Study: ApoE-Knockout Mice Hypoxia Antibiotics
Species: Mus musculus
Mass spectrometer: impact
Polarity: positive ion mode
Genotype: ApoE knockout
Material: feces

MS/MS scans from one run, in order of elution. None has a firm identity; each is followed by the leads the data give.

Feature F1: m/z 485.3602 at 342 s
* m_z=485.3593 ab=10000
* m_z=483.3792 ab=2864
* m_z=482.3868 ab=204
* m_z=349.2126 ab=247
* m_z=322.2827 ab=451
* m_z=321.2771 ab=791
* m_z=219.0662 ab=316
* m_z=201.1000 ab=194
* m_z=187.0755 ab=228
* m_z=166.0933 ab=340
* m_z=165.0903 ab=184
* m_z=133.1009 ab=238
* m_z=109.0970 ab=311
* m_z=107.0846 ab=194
Tentative composition C29H50NaO4+. Another ion of the same compound would help confirm this.

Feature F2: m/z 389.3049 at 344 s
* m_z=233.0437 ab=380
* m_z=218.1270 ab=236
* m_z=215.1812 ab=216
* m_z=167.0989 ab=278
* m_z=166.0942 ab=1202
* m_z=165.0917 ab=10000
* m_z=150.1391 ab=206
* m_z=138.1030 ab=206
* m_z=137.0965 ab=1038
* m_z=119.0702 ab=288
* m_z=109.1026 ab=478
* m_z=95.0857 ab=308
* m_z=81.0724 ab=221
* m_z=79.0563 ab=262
Ion C25H41O3+, likely [M+H]+ of C25H40O3; structure open. Confidence 0.78.
Possible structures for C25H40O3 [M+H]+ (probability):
CC(=O)C(C)CCCC(C)CCCC1(C)CCc2c(C)c(O)c(C)c(C)c2O1 (44%)
CCCCCCCCCCC1(C)CCc2c(C)c(OC(C)=O)c(C)c(C)c2O1 (4%)
none of these (52%)
Annotated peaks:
165.0917 C10H13O2+
137.0965 C9H13O+
109.1026 C8H13+

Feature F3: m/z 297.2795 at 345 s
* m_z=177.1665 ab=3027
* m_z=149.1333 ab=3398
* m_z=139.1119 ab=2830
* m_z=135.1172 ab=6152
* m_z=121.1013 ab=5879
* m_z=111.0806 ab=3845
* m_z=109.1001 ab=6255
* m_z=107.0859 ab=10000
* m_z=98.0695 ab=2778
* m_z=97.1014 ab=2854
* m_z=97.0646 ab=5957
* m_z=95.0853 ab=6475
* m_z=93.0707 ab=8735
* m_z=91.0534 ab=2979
Tentatively the lipid FA 18:1 methyl ester (C19H36O2, [M+H]+). Confidence 0.54.
Annotated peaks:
149.1333 C11H17+ loss of C8H20O2
139.1119 C9H15O+ loss of C10H22O
135.1172 C10H15+ loss of C9H22O2
121.1013 C9H13+ loss of C10H24O2
111.0806 C7H11O+ loss of C12H26O
107.0859 C8H11+ loss of C11H26O2
97.1014 C7H13+
97.0646 C6H9O+
95.0853 C7H11+
93.0707 C7H9+
91.0534 C7H7+

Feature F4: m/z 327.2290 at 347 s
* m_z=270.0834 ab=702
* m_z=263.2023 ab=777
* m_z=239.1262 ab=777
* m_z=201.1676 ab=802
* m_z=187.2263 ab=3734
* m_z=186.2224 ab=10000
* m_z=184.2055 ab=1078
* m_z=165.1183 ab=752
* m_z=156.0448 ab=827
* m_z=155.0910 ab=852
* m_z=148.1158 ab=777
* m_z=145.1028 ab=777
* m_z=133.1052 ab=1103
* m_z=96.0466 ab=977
Tentative composition C20H32NaO2+. This scan alone may not settle the call.

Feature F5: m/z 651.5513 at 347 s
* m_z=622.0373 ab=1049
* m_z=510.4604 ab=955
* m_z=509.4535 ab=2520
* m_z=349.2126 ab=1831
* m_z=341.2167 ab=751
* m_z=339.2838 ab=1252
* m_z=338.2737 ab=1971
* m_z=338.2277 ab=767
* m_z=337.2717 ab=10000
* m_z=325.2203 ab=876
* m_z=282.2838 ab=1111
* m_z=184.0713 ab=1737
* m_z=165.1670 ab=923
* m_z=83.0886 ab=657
Composition C38H76NaO6+; not identified further. This scan alone may not settle the call. Confidence 0.93.
Annotated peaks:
509.4535 C30H62NaO4+ loss of C8H14O2
337.2717 C19H38NaO3+

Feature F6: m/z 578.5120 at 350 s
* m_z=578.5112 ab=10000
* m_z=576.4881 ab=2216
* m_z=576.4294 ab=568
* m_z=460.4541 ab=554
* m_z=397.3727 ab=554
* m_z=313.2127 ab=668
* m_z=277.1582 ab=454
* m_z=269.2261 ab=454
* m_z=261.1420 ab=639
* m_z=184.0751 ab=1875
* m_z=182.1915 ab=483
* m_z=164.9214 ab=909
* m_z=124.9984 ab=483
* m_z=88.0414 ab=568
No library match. No formula scored well.

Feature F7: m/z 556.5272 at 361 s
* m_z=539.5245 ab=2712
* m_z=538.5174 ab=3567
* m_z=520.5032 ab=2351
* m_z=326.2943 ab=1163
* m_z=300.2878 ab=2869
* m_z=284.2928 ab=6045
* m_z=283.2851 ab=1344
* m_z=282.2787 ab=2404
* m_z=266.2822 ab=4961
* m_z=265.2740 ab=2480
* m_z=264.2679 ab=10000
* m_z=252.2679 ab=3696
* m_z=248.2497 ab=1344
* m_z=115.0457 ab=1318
Composition C34H70NO4+; not identified further. This scan alone may not settle the call.

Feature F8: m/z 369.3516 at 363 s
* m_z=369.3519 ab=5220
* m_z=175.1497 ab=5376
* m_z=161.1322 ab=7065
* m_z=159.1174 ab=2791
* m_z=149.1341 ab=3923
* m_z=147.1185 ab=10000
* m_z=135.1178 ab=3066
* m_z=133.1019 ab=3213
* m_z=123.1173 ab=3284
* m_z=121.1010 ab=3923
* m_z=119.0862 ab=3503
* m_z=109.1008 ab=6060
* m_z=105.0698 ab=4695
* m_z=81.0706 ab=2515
Composition C27H45+; not identified further. Class: Steroids and steroid derivatives. Confidence 1.00.
Annotated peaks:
369.3519 C27H45+ precursor
175.1497 C13H19+ loss of C14H26
161.1322 C12H17+
159.1174 C12H15+
135.1178 C10H15+
133.1019 C10H13+
123.1173 C9H15+
121.1010 C9H13+
119.0862 C9H11+
109.1008 C8H13+
105.0698 C8H9+
81.0706 C6H9+

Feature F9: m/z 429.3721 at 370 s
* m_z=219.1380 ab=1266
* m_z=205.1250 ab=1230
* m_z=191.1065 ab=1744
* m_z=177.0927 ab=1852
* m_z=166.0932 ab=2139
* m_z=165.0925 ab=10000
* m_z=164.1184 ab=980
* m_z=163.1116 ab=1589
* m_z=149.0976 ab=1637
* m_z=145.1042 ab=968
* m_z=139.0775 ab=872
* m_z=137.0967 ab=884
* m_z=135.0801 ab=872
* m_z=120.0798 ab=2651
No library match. Ranked ion formulas (unconfirmed): C29H49O2+ 0.70. Assuming C29H49O2+: assigned ions: 219.1380 C14H19O2+, 191.1065 C12H15O2+, 177.0927 C11H13O2+, 165.0925 C10H13O2+, 163.1116 C11H15O+, 149.0976 C10H13O+, 137.0967 C9H13O+, 135.0801 C9H11O+.

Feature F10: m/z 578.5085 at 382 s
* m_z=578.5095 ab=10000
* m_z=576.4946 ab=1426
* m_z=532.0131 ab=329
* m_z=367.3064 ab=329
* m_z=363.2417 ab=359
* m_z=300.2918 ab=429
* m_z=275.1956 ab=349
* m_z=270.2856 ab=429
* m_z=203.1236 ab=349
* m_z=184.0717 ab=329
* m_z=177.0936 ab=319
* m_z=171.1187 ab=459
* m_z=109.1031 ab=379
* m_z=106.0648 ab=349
Composition C34H69NNaO4+; not identified further. Another ion of the same compound would help confirm this.

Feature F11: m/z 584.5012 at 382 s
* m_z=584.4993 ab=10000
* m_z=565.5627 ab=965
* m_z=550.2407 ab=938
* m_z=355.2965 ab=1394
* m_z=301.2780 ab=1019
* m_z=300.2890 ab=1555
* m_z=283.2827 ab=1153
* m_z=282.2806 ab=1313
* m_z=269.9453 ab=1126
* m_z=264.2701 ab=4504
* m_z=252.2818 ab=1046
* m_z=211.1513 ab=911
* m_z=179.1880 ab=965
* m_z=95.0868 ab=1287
Tentative composition C36H67NNaO3+. Another ion of the same compound would help confirm this.

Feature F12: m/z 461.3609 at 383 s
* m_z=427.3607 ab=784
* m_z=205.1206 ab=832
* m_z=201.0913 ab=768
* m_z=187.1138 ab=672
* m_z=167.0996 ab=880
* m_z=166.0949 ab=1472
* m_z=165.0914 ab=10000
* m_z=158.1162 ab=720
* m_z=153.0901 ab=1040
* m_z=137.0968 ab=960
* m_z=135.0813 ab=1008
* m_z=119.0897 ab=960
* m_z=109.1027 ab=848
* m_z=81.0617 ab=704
Ion C29H49O4+, likely [M+H]+ of C29H48O4; structure open. Class: Prenol lipids. Confidence 0.76.
Possible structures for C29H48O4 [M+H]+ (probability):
13'-carboxy-alpha-tocopherol, Cc1c(C)c2c(c(C)c1O)CCC(C)(CCCC(C)CCCC(C)CCCC(C)C(=O)O)O2 (44%)
none of these (56%)
Annotated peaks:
201.0913 C13H13O2+
165.0914 C10H13O2+
137.0968 C9H13O+
135.0813 C9H11O+

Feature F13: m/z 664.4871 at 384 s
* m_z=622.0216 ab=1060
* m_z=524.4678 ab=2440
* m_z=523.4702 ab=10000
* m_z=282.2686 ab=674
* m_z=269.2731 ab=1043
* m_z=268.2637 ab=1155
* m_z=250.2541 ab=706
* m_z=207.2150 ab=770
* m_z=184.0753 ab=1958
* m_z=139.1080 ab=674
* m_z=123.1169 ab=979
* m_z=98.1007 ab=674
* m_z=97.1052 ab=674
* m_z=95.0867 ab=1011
Tentative composition C35H71NO8P+. Class: Glycerophospholipids. Confidence 0.88.
Annotated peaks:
524.4678 C32H62NO4+ loss of C3H9O4P
523.4702 C33H63O4+ loss of C2H8NO4P
268.2637 C17H34NO+
250.2541 C17H32N+
184.0753 C12H10NO+
123.1169 C9H15+
95.0867 C7H11+

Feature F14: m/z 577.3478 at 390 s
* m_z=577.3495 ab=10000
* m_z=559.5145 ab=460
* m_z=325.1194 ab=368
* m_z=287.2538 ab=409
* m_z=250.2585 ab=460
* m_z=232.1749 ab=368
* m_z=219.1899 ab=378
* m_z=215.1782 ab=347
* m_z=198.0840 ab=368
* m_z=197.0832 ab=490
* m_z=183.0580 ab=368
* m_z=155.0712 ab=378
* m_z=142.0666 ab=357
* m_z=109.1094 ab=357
Tentative composition C34H50NaO6+. Another ion of the same compound would help confirm this.

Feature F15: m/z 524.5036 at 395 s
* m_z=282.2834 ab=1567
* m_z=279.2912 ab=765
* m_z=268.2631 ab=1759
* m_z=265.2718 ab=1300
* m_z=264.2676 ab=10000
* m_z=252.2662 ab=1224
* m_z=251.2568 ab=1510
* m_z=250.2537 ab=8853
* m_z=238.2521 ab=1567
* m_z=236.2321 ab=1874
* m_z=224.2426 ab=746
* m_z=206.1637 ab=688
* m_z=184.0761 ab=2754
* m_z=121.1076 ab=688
Tentatively the lipid Cer 33:1;O2 (C33H65NO3, [M+H]+). Confidence 0.56.
Annotated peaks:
268.2631 C17H34NO+
264.2676 C18H34N+
250.2537 C17H32N+
238.2521 C16H32N+

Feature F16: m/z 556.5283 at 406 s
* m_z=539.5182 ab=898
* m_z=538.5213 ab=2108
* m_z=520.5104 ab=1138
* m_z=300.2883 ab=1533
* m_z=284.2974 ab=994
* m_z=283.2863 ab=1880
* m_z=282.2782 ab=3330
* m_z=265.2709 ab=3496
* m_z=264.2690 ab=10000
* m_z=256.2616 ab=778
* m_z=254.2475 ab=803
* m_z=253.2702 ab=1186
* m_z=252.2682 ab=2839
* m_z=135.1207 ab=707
Tentatively the lipid Cer 34:0;O3 (C34H69NO4, [M+H]+). Confidence 0.56.
Annotated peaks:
538.5213 C34H68NO3+ loss of H2O
520.5104 C34H66NO2+ loss of 2 H2O
284.2974 C18H38NO+
282.2782 C18H36NO+
264.2690 C18H34N+
254.2475 C16H32NO+
252.2682 C17H34N+

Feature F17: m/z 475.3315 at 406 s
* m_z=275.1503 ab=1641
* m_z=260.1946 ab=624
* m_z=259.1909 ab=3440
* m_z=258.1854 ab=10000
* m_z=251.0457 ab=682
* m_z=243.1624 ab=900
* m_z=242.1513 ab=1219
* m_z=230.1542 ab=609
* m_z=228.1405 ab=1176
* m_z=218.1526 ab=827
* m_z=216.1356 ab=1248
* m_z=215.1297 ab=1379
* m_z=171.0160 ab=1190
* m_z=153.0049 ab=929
Tentative composition C31H43N2O2+. This scan alone may not settle the call. Confidence 0.71.
Annotated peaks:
258.1854 C17H24NO+
230.1542 C15H20NO+
228.1405 C15H18NO+
215.1297 C14H17NO+•

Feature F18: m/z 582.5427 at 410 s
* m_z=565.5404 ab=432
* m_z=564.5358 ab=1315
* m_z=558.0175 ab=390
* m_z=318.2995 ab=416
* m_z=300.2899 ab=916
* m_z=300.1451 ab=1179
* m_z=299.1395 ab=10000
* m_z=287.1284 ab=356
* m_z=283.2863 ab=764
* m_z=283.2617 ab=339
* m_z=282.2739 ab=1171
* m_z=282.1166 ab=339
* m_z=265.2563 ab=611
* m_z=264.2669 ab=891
Tentative composition C36H72NO4+. Much of the strong signal is not assigned to this ion.

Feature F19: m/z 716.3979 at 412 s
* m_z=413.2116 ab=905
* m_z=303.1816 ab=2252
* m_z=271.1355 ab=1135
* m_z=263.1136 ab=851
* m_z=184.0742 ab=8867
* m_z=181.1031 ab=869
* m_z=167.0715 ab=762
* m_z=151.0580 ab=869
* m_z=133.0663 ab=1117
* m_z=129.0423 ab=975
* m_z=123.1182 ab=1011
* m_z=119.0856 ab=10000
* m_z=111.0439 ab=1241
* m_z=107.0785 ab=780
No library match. No formula scored well. Fragments with one fitting formula: 123.1182 C9H15+, 119.0856 C9H11+.

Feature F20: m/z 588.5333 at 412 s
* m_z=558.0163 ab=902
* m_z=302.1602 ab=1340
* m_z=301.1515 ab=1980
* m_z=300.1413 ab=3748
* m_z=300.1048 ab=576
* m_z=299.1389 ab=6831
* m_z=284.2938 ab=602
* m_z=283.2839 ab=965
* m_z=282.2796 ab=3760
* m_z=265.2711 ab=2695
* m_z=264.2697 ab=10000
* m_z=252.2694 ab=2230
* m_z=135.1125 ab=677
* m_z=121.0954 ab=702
Probably Cer 38:4;O2, C38H69NO3, as [M+H]+. Much of the strong signal is not assigned to this ion.

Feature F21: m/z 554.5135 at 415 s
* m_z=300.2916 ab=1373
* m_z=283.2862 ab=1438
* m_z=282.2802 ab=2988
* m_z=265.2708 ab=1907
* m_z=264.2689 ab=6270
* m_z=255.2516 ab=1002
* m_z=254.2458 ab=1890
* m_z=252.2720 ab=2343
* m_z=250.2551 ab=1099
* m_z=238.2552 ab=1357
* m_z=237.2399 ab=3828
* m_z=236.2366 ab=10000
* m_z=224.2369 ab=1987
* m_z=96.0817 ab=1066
Probably Cer 34:1;O3, C34H67NO4, as [M+H]+. Confidence 0.76.
Annotated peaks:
300.2916 C18H38NO2+
282.2802 C18H36NO+
264.2689 C18H34N+
250.2551 C17H32N+
238.2552 C16H32N+
236.2366 C16H30N+
224.2369 C15H30N+
96.0817 C6H10N+

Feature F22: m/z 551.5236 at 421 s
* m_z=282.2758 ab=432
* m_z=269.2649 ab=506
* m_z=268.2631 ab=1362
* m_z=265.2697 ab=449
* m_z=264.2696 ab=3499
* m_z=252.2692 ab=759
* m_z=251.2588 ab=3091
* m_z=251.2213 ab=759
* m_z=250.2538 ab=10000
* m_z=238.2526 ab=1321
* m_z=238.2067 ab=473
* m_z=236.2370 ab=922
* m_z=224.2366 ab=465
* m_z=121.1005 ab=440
Tentatively the lipid Cer 35:2;O2 (C35H67NO3, [M+H]+). The selected precursor is its M+1 isotope peak. Confidence 0.67.

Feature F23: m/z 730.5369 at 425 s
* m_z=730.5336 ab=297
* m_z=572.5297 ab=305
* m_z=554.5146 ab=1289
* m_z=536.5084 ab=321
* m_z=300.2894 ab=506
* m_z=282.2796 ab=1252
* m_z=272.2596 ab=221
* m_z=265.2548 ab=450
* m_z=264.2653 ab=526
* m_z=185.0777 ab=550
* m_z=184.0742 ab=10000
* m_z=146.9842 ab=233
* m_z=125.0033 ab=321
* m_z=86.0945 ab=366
Ion C40H77NO8P+, likely [M+H]+ of C40H76NO8P; structure open. Class: Glycerophospholipids. This scan alone may not settle the call. Confidence 0.76.
Annotated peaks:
730.5336 C40H77NO8P+ precursor
554.5146 C34H68NO4+ loss of C6H9O4P
300.2894 C18H38NO2+
282.2796 C18H36NO+
265.2548 C18H33O+
184.0742 C5H15NO4P+

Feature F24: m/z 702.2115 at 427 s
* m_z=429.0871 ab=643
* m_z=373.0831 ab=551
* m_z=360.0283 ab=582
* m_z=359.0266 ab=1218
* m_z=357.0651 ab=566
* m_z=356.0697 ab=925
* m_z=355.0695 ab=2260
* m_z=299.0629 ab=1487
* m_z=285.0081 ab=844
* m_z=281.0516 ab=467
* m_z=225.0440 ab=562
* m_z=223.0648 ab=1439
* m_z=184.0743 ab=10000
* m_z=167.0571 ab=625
Likely siloxane background ion. Confidence 0.95.

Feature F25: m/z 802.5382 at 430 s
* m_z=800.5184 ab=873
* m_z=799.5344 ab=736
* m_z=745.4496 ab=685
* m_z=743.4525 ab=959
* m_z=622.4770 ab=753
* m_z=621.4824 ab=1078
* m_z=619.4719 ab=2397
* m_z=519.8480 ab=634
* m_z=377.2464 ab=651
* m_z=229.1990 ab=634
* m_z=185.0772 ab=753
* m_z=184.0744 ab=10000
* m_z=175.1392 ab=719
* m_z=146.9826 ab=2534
Probably PC 38:8, C46H76NO8P, as [M+H]+. Confidence 0.77.
Annotated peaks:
184.0744 C5H15NO4P+

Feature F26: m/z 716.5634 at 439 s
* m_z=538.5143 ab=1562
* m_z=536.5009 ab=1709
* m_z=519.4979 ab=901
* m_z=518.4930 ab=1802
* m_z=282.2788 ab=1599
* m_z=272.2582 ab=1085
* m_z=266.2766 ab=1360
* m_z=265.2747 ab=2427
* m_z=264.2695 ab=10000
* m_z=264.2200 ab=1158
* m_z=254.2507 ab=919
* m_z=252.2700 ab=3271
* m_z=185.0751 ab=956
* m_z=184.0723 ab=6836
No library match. No formula scored well. Precursor loses C6H12O6 to 536.5009.

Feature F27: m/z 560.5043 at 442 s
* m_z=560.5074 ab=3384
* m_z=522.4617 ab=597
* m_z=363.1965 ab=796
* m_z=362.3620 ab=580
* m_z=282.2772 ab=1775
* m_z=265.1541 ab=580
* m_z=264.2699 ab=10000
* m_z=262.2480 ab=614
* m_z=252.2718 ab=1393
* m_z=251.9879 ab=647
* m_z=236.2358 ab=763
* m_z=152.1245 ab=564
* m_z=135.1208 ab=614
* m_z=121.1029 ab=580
[M+H]+ of Cer 36:4;O2, C36H65NO3. This scan alone may not settle the call. Confidence 0.92.
Annotated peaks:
560.5074 C36H66NO3+ precursor
264.2699 C18H34N+

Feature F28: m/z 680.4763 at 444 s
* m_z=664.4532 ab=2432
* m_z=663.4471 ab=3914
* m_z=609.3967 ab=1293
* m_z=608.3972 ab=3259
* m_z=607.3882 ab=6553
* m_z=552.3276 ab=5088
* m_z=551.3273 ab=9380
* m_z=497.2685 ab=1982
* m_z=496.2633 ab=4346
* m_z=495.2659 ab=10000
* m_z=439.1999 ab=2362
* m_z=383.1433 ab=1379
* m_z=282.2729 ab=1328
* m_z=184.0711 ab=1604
Tentative composition C42H67NO4P+. Class: Organic phosphoric acids and derivatives. Confidence 0.86.
Annotated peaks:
664.4532 C41H63NO4P+ loss of CH4
609.3967 C37H56NO4P+•
608.3972 C38H57O4P+•
552.3276 C33H47NO4P+ loss of C9H20
551.3273 C34H48O4P+ loss of C8H19N
496.2633 C29H39NO4P+ loss of C13H28
495.2659 C30H40O4P+ loss of C12H27N
383.1433 C22H24O4P+

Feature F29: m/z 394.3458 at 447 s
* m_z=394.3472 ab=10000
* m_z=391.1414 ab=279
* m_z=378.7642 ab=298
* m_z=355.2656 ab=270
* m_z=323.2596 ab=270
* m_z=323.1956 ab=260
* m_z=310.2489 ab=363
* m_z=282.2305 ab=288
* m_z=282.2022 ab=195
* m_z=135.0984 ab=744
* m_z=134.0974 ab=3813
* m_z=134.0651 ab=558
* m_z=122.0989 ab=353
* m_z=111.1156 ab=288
[M+H]+ of C28H43N; best candidate, uncertain: DODPA, CC(C)(C)CC(C)(C)c1ccc(Nc2ccc(C(C)(C)CC(C)(C)C)cc2)cc1. This scan alone may not settle the call. Confidence 0.65.
Possible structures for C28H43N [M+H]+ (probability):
DODPA, CC(C)(C)CC(C)(C)c1ccc(Nc2ccc(C(C)(C)CC(C)(C)C)cc2)cc1 (65%)
CCC(C)CC(C)(C)c1ccc(Nc2ccc(C(C)(C)CC(C)(C)C)cc2)cc1 (5%)
none of these (30%)
Annotated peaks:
394.3472 C28H44N+ precursor
134.0974 C9H12N+

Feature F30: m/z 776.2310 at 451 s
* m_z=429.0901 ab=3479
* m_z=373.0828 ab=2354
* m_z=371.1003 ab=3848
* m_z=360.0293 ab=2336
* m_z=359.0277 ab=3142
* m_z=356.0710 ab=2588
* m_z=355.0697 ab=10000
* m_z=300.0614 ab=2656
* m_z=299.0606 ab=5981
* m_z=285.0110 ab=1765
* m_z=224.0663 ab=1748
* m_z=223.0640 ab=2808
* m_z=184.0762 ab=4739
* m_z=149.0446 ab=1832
Likely siloxane background ion. This scan alone may not settle the call. Confidence 0.90.

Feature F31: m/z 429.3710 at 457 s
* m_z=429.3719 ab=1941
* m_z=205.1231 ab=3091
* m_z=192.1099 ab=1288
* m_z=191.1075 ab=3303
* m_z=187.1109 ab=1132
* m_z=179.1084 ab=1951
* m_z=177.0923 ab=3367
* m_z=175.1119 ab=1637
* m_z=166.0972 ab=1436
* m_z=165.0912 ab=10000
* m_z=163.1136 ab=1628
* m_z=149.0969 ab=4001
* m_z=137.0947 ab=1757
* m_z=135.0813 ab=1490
Tentative composition C29H49O2+. Confidence 0.84.
Possible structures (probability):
C=C(C)CCCC(C)CCCC(C)CCCC1(C)CCc2c(C)c(O)c(C)c(C)c2O1 as [M+H]+ (28%)
Tocopherylquinone, CC1=C(C)C(=O)C(CCC(C)(O)CCCC(C)CCCC(C)CCCC(C)C)=C(C)C1=O as [M+H-H2O]+ (4%)
Cc1c(O)c(C)c2c(c1CO)OC(C)(CCCC(C)CCCC(C)CCCC(C)C)CC2 as [M+H-H2O]+ (4%)
none of these (64%)
Annotated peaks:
429.3719 C29H49O2+ precursor
205.1231 C13H17O2+
191.1075 C12H15O2+
187.1109 C13H15O+
179.1084 C11H15O2+
177.0923 C11H13O2+
175.1119 C12H15O+
165.0912 C10H13O2+
149.0969 C10H13O+
135.0813 C9H11O+
